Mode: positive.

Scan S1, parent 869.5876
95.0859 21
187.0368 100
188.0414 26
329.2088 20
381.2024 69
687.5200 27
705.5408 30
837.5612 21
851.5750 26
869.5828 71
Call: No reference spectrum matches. No formula scored well. Small ions: 95.0859 C7H11+. RT = 8.4 min

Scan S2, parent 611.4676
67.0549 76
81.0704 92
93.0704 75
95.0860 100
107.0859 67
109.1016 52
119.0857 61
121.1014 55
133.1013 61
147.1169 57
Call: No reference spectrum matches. No formula scored well. Small ions: 147.1169 C11H15+, 119.0857 C9H11+, 109.1016 C8H13+, 107.0859 C8H11+, 95.0860 C7H11+, 93.0704 C7H9+, 81.0704 C6H9+. RT = 8.4 min

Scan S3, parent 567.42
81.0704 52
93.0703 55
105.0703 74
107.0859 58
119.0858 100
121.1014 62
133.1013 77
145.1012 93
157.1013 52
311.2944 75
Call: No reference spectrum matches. No formula scored well. Small ions: 157.1013 C12H13+, 145.1012 C11H13+, 119.0858 C9H11+, 107.0859 C8H11+, 105.0703 C8H9+, 93.0703 C7H9+, 81.0704 C6H9+. RT = 8.4 min

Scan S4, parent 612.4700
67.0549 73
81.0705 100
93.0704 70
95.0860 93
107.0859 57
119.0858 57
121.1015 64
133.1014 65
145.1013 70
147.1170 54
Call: Composition C39H63O5+; not identified further. The selected precursor is its M+1 isotope peak. RT = 8.4 min

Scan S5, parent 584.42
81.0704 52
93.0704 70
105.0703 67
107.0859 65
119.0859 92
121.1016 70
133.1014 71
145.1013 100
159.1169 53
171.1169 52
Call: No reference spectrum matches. No formula scored well. Small ions: 171.1169 C13H15+, 159.1169 C12H15+, 145.1013 C11H13+, 119.0859 C9H11+, 107.0859 C8H11+, 105.0703 C8H9+, 93.0704 C7H9+, 81.0704 C6H9+. RT = 8.4 min

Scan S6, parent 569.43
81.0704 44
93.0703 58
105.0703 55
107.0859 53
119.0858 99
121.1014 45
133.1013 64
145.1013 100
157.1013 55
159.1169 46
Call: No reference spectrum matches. No formula scored well. Small ions: 159.1169 C12H15+, 157.1013 C12H13+, 145.1013 C11H13+, 119.0858 C9H11+, 107.0859 C8H11+, 105.0703 C8H9+, 93.0703 C7H9+, 81.0704 C6H9+. RT = 8.4 min

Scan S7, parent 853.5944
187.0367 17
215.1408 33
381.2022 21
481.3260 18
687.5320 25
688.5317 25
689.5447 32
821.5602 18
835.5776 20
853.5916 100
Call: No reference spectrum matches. No formula scored well. RT = 8.4 min

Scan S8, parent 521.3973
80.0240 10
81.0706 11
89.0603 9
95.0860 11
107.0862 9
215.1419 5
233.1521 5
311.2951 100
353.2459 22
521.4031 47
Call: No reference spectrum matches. No formula scored well. Small ions: 107.0862 C8H11+, 95.0860 C7H11+, 89.0603 C4H9O2+, 80.0240 C3H2N3+. RT = 8.4 min

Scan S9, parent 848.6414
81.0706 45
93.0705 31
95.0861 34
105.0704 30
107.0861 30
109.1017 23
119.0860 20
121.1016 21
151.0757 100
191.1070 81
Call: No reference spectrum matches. No formula scored well. Small ions: 151.0757 C9H11O2+, 119.0860 C9H11+, 109.1017 C8H13+, 107.0861 C8H11+, 105.0704 C8H9+, 95.0861 C7H11+, 93.0705 C7H9+. RT = 8.4 min

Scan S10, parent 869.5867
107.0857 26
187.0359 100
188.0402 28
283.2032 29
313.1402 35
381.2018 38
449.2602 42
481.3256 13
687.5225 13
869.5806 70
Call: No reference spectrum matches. No formula scored well. Small ions: 107.0857 C8H11+. RT = 8.5 min

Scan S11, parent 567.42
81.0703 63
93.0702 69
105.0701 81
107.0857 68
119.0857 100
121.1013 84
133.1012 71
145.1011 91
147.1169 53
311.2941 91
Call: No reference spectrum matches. No formula scored well. Small ions: 147.1169 C11H15+, 145.1011 C11H13+, 119.0857 C9H11+, 107.0857 C8H11+, 105.0701 C8H9+, 93.0702 C7H9+, 81.0703 C6H9+. RT = 8.5 min

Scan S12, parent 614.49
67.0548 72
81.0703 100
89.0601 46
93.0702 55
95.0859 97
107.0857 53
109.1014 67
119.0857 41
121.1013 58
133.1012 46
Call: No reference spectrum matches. No formula scored well. Small ions: 119.0857 C9H11+, 109.1014 C8H13+, 107.0857 C8H11+, 95.0859 C7H11+, 93.0702 C7H9+, 89.0601 C4H9O2+, 81.0703 C6H9+, 67.0548 C5H7+. Possible markers: 89.0601 (polyethylene glycol unit). RT = 8.5 min

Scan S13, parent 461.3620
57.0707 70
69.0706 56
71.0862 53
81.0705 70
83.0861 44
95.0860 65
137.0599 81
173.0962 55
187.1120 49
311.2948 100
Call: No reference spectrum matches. No formula scored well. Small ions: 137.0599 C8H9O2+, 95.0860 C7H11+, 83.0861 C6H11+, 81.0705 C6H9+. RT = 8.5 min

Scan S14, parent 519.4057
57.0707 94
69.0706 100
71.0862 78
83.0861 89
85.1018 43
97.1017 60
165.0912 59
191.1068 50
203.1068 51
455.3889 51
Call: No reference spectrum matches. No formula scored well. Small ions: 165.0912 C10H13O2+, 97.1017 C7H13+, 83.0861 C6H11+. RT = 8.5 min

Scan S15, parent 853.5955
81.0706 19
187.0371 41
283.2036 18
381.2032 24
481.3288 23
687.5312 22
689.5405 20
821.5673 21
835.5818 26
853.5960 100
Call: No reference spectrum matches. No formula scored well. RT = 8.5 min

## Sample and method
Source: Euphorbiaceae
Instrument: Q-Exactive Plus
Preparation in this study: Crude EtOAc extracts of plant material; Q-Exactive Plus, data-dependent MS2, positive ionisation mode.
Extract: ethyl acetate
Material: plant crude extract
Setting: New Caledonia
Method: Q-Exactive Plus, ddMS2, positive mode
Data set: New Caledonian Euphorbiaceae part1
